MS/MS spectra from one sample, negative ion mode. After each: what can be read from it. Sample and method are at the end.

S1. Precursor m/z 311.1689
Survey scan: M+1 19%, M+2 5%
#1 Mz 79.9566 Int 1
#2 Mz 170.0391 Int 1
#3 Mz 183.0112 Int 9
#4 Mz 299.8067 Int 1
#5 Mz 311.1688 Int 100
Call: [M-H]- of C17H28O3S; probably C11-LAS, CCCCCCC(CCCC)c1ccc(S(=O)(=O)O)cc1 or a near isomer. Eluted at 1.8 min. CE 32.5.
Peak assignments: m/z 183.0112 C8H7O3S- | m/z 311.1688 C17H27O3S- precursor
Chance of each structure for C17H28O3S [M-H]-: 4-undecan-3-ylbenzenesulfonic acid, CCCCCCCCC(CC)c1ccc(S(=O)(=O)O)cc1: 0.30 | C11-LAS, CCCCCCC(CCCC)c1ccc(S(=O)(=O)O)cc1: 0.17 | 4-undecan-6-ylbenzenesulfonic acid, CCCCCC(CCCCC)c1ccc(S(=O)(=O)O)cc1: 0.04 | other: 0.49

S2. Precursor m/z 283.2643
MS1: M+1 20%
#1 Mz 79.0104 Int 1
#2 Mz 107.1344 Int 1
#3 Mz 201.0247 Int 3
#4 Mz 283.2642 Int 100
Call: Ion formula C18H35O2-; adduct and structure open. Eluted at 1.9 min. CE 32.5.

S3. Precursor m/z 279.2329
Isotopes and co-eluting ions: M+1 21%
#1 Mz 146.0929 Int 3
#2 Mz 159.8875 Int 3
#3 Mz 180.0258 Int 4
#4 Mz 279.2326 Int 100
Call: Tentative composition C18H31O2-. Eluted at 1.9 min. CE 32.5.

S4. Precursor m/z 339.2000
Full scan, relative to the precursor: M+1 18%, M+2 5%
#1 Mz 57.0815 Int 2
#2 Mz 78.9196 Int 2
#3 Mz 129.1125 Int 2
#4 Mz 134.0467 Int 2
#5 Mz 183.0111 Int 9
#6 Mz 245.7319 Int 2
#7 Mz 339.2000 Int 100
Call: Tentative composition C19H31O3S-. A better scan would help confirm this. Eluted at 1.9 min. CE 32.5.

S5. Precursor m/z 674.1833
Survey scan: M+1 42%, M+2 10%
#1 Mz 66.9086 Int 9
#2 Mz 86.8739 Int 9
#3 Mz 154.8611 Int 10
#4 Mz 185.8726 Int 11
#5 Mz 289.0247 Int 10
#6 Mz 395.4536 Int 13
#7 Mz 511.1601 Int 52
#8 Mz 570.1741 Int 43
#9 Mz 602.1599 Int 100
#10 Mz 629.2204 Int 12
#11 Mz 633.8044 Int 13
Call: Formula candidates: C30H32N3O15- (54% of fragment height). Eluted at 1.9 min. CE 32.5.

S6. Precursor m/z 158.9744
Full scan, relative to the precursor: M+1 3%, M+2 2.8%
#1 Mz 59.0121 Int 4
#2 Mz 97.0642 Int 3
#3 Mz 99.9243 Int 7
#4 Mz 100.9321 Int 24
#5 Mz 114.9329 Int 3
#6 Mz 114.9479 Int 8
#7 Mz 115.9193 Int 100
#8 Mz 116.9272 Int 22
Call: Likely inorganic or metal-containing ion. Eluted at 1.9 min. CE 32.5.

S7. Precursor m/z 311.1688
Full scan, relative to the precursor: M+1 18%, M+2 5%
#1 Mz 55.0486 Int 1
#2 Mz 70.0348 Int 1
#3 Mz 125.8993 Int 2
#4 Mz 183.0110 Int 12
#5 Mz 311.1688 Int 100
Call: [M-H]- of C17H28O3S; a weak lead is C11-LAS, CCCCCCC(CCCC)c1ccc(S(=O)(=O)O)cc1 or something close to it. Eluted at 2.0 min. CE 32.5.
Peak assignments: m/z 183.0110 C8H7O3S- | m/z 311.1688 C17H27O3S- precursor
Chance of each structure for C17H28O3S [M-H]-: C11-LAS, CCCCCCC(CCCC)c1ccc(S(=O)(=O)O)cc1: 0.23 | 4-undecan-3-ylbenzenesulfonic acid, CCCCCCCCC(CC)c1ccc(S(=O)(=O)O)cc1: 0.06 | other: 0.71

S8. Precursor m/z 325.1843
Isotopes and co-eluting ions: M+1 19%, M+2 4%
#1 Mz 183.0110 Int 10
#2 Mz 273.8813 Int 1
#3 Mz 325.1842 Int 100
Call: [M-H]- of C18H30O3S; a weak lead is Dodecylbenzenesulfonic acid, CCCCCCCCCCCCc1ccc(S(=O)(=O)O)cc1 or something close to it. Class: Benzene and substituted derivatives. A better scan would help confirm this. Eluted at 2.0 min. CE 32.5.
Peak assignments: m/z 183.0110 C8H7O3S- | m/z 325.1842 C18H29O3S- precursor
Chance of each structure for C18H30O3S [M-H]-: Dodecylbenzenesulfonic acid, CCCCCCCCCCCCc1ccc(S(=O)(=O)O)cc1: 0.53 | 4-dodecan-3-ylbenzenesulfonic acid, CCCCCCCCCC(CC)c1ccc(S(=O)(=O)O)cc1: 0.08 | 2-dodecylbenzenesulfonic acid, CCCCCCCCCCCCc1ccccc1S(=O)(=O)O: 0.06 | 4-(4-methylundecan-4-yl)benzenesulfonic acid, CCCCCCCC(C)(CCC)c1ccc(S(=O)(=O)O)cc1: 0.03 | other: 0.30

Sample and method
Species: Homo sapiens
Mass spectrometer: Thermo Q Exactive Orbitrap
Extract: methanol
Method: reversed-phase C18, negative mode
Clinical group: MSUD after liver transplant
Material: whole blood
This injection: disease state: MSUD with transplant; chromatography: Reversed phase; Phenomenex Kinetex C18 (30 x 2.1mm,1.7um)
Title: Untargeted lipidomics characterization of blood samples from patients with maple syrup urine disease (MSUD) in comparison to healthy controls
